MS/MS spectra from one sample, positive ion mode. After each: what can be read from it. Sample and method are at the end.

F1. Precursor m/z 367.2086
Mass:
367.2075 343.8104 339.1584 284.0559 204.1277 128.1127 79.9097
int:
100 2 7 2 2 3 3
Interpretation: The ion is C18H32NaO6+. This ion alone may not settle the call. tR 18.9 min.

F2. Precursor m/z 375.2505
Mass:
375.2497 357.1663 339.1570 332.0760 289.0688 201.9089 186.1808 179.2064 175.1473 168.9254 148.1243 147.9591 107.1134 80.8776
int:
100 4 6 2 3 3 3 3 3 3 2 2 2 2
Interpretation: Best ion formula, uncertain: C21H36NaO4+. This scan alone may not settle the call. tR 19.5 min.

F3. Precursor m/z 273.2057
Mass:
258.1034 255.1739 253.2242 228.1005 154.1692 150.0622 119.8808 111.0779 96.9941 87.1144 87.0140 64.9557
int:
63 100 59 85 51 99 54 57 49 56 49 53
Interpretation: The ion is C15H29O4+. This scan alone may not settle the call. tR 19.6 min.

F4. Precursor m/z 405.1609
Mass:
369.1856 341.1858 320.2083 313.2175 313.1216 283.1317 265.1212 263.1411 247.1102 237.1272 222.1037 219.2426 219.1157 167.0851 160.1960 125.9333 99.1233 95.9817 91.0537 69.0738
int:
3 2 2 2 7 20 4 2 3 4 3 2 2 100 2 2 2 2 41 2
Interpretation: Low-mass fragments fit 91.0537 C7H7+. Often a marker: 91.0537 (benzyl or tropylium); isomers are possible. Ranked ion formulas (unconfirmed): C25H26O3P+ (score 0.12, explains 67%). tR 20.3 min.

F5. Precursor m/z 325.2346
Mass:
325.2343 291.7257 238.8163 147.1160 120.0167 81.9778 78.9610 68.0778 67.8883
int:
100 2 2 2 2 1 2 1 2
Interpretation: Best ion formula, uncertain: C17H34NaO4+. This scan alone may not settle the call. tR 20.4 min.

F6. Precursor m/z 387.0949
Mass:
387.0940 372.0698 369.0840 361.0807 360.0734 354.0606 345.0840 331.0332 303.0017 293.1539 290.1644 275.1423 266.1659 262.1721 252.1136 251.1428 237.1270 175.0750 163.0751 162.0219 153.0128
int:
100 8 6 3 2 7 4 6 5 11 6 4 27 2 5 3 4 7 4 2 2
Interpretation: Likely formula C21H23BrO2 ([M+H]+, ion C21H24BrO2+). tR 20.5 min.
Fragment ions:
163.0751 C10H11O2+
175.0750 C11H11O2+
237.1270 C17H17O+ (loss of C4H7BrO)
251.1428 C18H19O+ (loss of C3H5BrO)
252.1136 C17H16O2+•
266.1659 C19H22O+•
275.1423 C20H19O+ (loss of CH5BrO)
293.1539 C20H21O2+ (loss of CH3Br)
303.0017 C15H12BrO2+ (loss of C6H12)
331.0332 C17H16BrO2+ (loss of C4H8)
345.0840 C19H22BrO+ (loss of C2H2O)
354.0606 C20H19BrO+•
369.0840 C21H22BrO+ (loss of H2O)
372.0698 C20H21BrO2+•
387.0940 C21H24BrO2+ precursor

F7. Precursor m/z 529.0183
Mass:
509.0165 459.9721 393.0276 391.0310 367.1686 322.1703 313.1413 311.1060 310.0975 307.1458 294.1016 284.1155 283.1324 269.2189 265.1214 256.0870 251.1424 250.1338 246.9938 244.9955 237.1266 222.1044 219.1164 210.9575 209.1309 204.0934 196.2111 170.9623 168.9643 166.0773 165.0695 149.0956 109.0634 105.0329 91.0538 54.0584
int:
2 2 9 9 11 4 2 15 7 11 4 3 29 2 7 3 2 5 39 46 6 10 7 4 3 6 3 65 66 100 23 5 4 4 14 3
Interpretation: Low-mass fragments fit 149.0956 C10H13O+, 91.0538 C7H7+. tR 20.5 min.

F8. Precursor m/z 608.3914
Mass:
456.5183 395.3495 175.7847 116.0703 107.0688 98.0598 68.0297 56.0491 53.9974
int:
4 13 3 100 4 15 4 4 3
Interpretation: Ranked ion formulas (unconfirmed): C30H59NO9P+ (score 0.74, explains 74%). Top candidate: [M+H]+ of C30H58NO9P. Assuming C30H59NO9P+: fragment formulas: 395.3495 C25H47O3+, 116.0703 C5H10NO2+, 98.0598 C5H8NO+, 56.0491 C3H6N+. tR 20.6 min.

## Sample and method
Source given for the study: environmental samples
MS platform: Q Exactive
Preparation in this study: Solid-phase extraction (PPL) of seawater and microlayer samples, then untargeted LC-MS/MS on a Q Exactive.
Extract: solid-phase extraction (PPL)
Material: sea surface microlayer
Setting: seaspray mesocosm
Title: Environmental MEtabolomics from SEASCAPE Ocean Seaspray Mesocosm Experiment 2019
